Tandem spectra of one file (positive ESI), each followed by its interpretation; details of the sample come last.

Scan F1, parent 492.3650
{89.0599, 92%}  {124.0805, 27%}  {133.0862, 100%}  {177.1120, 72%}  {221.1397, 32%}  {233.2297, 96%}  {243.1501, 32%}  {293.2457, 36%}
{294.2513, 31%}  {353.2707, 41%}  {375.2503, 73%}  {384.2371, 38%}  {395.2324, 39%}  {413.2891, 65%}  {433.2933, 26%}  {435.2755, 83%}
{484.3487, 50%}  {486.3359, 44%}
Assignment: By mass alone: 89.0599 C4H9O2+. Elutes at 6.7 min.

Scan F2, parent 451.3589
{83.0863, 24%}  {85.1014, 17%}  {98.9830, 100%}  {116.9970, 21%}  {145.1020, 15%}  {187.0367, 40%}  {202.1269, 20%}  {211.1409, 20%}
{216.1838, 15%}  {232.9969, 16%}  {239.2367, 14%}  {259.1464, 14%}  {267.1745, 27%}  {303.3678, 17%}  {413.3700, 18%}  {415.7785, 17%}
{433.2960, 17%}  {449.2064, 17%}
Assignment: By mass alone: 145.1020 C11H13+, 85.1014 C6H13+. Elutes at 8.4 min.

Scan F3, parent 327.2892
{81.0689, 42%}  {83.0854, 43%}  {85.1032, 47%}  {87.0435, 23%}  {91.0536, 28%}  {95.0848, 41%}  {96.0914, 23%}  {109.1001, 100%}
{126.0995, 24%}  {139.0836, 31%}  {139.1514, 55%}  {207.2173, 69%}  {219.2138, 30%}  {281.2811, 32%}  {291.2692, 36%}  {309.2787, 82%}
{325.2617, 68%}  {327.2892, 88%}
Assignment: Ion formula probably C20H39O3+. Elutes at 7.1 min.

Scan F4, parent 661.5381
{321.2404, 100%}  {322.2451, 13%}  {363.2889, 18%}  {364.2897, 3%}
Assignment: Ion formula probably C41H73O6+. This scan alone may not settle the call. Elutes at 6.7 min.

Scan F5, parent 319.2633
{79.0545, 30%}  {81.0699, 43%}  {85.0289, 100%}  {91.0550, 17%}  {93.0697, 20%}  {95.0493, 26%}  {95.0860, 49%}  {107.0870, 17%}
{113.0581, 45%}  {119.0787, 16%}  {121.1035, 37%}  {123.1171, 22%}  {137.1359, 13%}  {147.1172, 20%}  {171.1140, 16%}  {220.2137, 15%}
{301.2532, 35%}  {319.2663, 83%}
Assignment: Neutral losses: H2O to 301.2532. By mass alone: 147.1172 C11H15+, 123.1171 C9H15+, 95.0860 C7H11+, 95.0493 C6H7O+, 93.0697 C7H9+, 85.0289 C4H5O2+, 81.0699 C6H9+, 79.0545 C6H7+. Elutes at 7.1 min.

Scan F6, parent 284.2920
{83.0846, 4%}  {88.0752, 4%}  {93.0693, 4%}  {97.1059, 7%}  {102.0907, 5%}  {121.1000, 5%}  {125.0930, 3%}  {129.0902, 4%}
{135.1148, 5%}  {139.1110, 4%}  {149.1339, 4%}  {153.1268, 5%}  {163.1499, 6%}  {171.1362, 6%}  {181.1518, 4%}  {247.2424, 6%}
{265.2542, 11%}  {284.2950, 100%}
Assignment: Unassigned. Elutes at 7.7 min.

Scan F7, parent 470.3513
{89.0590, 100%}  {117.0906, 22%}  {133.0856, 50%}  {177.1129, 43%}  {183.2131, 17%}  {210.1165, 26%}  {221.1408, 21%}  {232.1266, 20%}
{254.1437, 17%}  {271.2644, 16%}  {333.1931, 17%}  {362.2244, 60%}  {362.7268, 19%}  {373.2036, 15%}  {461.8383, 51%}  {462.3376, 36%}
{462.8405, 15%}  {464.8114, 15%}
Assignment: Unassigned. Elutes at 6.8 min.

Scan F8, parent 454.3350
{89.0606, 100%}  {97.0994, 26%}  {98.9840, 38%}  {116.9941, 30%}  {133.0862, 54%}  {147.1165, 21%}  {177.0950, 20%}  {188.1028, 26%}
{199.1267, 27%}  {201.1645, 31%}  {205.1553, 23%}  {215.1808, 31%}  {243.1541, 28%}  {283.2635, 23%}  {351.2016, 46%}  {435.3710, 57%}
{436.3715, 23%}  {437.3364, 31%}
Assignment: By mass alone: 147.1165 C11H15+. Elutes at 7.4 min.

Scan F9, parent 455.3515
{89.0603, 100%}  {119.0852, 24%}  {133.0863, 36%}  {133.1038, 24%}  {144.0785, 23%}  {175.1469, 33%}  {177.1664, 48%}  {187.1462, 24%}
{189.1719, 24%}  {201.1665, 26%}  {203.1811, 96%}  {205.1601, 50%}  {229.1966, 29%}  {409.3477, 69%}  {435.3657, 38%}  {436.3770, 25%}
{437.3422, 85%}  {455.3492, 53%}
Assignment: Neutral losses: H2O to 437.3422. By mass alone: 119.0852 C9H11+, 89.0603 C4H9O2+. Elutes at 7.4 min.

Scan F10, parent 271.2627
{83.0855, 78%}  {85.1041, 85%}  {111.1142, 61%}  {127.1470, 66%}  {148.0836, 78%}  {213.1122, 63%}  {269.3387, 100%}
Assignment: Ion formula probably C17H35O2+. This scan alone may not settle the call. Elutes at 7.9 min.

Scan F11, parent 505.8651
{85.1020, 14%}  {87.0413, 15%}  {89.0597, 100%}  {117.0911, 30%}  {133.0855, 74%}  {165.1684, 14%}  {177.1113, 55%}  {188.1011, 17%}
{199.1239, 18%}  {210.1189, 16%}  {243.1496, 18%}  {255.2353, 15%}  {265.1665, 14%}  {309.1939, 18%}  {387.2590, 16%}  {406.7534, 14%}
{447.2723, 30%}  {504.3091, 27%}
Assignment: By mass alone: 117.0911 C6H13O2+, 89.0597 C4H9O2+. Elutes at 6.7 min.

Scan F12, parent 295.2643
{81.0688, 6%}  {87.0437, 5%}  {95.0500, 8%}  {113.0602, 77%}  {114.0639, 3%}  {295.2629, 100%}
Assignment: Ion formula probably C19H35O2+. This scan alone may not settle the call. Confidence 0.76. Elutes at 6.8 min.
Peak assignments: 87.0437 C4H7O2+; 95.0500 C6H7O+; 113.0602 C6H9O2+; 295.2629 precursor

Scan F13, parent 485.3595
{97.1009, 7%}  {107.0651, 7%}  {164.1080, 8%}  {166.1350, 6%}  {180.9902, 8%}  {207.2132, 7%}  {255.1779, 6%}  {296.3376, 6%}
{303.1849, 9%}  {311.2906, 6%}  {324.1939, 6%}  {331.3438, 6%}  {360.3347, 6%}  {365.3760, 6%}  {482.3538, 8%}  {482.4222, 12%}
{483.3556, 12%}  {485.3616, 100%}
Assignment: Ion formula probably C29H50NaO4+. Another ion of the same compound would help confirm this. Elutes at 8.5 min.

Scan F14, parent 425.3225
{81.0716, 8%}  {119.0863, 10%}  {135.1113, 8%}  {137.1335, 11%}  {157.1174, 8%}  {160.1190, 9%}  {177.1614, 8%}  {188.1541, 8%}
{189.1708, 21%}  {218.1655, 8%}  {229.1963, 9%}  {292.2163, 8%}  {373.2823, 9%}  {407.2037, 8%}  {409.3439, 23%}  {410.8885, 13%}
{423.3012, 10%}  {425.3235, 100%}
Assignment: By mass alone: 119.0863 C9H11+. Elutes at 7.9 min.

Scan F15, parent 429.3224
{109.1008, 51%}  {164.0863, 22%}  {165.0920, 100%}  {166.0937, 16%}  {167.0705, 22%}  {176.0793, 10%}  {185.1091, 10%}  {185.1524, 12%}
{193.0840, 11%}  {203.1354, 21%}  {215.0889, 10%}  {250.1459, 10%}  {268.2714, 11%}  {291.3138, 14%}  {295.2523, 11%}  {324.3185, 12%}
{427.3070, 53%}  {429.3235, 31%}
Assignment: Ion formula probably C24H45O6+. The call may need more than this one scan. Elutes at 8.4 min.

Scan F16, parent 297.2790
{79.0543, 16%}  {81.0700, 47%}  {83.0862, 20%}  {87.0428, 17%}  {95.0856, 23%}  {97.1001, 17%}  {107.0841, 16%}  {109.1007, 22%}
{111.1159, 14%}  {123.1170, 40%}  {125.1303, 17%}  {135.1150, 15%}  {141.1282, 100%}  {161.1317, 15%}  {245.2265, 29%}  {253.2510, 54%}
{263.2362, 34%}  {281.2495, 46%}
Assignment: Ion C19H37O2+, likely [M+H]+ of C19H36O2; structure open. Confidence 0.83. Elutes at 6.7 min.
Peak assignments: 79.0543 C6H7+; 81.0700 C6H9+; 83.0862 C6H11+; 95.0856 C7H11+; 109.1007 C8H13+; 123.1170 C9H15+; 141.1282 C9H17O+; 245.2265 C18H29+ loss of CH8O2

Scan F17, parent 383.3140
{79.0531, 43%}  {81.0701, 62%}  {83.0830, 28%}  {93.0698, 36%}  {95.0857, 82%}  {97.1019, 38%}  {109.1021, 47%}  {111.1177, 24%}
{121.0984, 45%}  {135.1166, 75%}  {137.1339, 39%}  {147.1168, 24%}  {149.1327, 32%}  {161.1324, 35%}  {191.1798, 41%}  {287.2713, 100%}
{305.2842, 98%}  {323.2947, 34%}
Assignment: Ion C23H43O4+, likely [M+H]+ of C23H42O4; structure open. Confidence 0.89. Elutes at 7.2 min.
Peak assignments: 81.0701 C6H9+; 93.0698 C7H9+; 95.0857 C7H11+; 97.1019 C7H13+; 109.1021 C8H13+; 111.1177 C8H15+; 135.1166 C10H15+; 147.1168 C11H15+; 149.1327 C11H17+; 161.1324 C12H17+; 191.1798 C14H23+; 305.2842 C21H37O+ loss of C2H6O3; 323.2947 C21H39O2+ loss of C2H4O2
Ranked candidates for C23H42O4 [M+H]+: 37% 2,4-dihydroxyhenicosa-12,15-dienyl acetate, CCCCCC=CCC=CCCCCCCCC(O)CC(O)COC(C)=O; 63% not listed

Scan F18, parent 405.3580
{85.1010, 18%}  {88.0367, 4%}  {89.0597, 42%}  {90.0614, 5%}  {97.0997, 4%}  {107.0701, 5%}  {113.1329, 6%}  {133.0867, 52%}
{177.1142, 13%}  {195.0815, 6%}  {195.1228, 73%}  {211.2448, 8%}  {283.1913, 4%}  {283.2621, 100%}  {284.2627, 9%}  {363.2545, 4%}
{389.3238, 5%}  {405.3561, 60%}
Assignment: Ion formula probably C23H49O5+. This scan alone may not settle the call. Confidence 0.73. Elutes at 7.6 min.
Peak assignments: 85.1010 C6H13+; 107.0701 C4H11O3+; 113.1329 C8H17+; 195.1228 C8H19O5+; 405.3561 precursor
Ranked candidates for C23H48O5 [M+H]+: 29% 2-[2-[2-(2-pentadecoxyethoxy)ethoxy]ethoxy]ethanol, CCCCCCCCCCCCCCCOCCOCCOCCOCCO; 3% 2-[2-[2-(2-pentadecan-8-yloxyethoxy)ethoxy]ethoxy]ethanol, CCCCCCCC(CCCCCCC)OCCOCCOCCOCCO; 68% not listed

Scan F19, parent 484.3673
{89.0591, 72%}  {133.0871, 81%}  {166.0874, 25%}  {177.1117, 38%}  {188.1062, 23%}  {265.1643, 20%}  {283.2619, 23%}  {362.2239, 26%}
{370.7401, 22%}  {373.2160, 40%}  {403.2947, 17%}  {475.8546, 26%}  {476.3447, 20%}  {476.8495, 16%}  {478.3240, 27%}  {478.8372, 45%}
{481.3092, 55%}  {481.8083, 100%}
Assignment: Unknown. Elutes at 7.4 min.

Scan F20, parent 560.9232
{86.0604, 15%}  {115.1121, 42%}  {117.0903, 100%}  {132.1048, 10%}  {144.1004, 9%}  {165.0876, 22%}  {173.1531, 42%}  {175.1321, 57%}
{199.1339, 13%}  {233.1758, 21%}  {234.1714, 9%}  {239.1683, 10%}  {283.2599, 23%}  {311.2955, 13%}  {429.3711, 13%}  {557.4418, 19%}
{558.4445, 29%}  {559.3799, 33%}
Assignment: By mass alone: 115.1121 C7H15O+, 86.0604 C4H8NO+. Elutes at 8.6 min.

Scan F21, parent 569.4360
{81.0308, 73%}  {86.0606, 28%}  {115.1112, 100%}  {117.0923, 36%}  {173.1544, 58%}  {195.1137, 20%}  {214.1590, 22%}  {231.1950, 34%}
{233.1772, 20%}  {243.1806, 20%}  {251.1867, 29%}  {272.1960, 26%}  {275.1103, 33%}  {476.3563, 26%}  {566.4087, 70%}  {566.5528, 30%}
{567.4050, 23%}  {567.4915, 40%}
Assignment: By mass alone: 173.1544 C10H21O2+, 86.0606 C4H8NO+. Elutes at 8.5 min.

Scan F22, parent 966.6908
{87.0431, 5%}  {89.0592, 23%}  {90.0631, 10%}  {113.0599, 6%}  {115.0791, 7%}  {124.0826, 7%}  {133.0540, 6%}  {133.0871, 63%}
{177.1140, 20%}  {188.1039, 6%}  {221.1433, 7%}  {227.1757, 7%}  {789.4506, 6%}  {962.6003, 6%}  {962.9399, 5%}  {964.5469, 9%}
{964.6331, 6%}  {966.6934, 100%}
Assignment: Ion formula probably C47H100NO18+. The call may need more than this one scan. Confidence 0.55. Elutes at 6.7 min.
Peak assignments: 89.0592 C4H9O2+; 113.0599 C6H9O2+; 966.6934 precursor
Ranked candidates for C47H96O18 [M+NH4]+: 13% CCCCCCCCCCCCCOCCOCCOCCOCCOCCOCCOCCOCCOCCOCCOCCOCCOCCOCCOCCOCCOCCO; 5% CC(C)CCCCCCCCCCOCCOCCOCCOCCOCCOCCOCCOCCOCCOCCOCCOCCOCCOCCOCCOCCOCCO; 82% not listed

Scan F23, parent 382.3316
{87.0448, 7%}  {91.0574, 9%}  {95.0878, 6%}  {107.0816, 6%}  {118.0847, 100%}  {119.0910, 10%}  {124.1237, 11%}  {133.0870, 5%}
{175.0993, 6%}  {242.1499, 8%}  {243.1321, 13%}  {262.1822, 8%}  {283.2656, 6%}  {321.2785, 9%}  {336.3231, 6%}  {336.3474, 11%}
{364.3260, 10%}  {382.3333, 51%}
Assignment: Ion formula C23H44NO3+; adduct and structure open. Some main peaks are unassigned, so the spectrum may be mixed. Elutes at 7.5 min.

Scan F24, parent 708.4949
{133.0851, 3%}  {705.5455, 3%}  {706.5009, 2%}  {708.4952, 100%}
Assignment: Ion formula probably C40H71NO7P+. This scan alone may not settle the call. Elutes at 6.9 min.

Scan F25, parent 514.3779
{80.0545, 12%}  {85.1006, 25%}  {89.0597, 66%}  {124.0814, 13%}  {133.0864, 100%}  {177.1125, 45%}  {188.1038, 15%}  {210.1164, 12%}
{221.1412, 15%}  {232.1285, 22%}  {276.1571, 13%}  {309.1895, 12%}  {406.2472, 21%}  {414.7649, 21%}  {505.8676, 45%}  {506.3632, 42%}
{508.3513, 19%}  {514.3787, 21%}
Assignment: By mass alone: 89.0597 C4H9O2+. Elutes at 6.8 min.

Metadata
Source: Homo sapiens
MS platform: maXis impact HD
Extract: 90% ethanol-water
Method: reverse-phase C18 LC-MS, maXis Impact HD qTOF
Material: stool (fecal swab)
Project: American Gut Phase 1 - Metabolomics
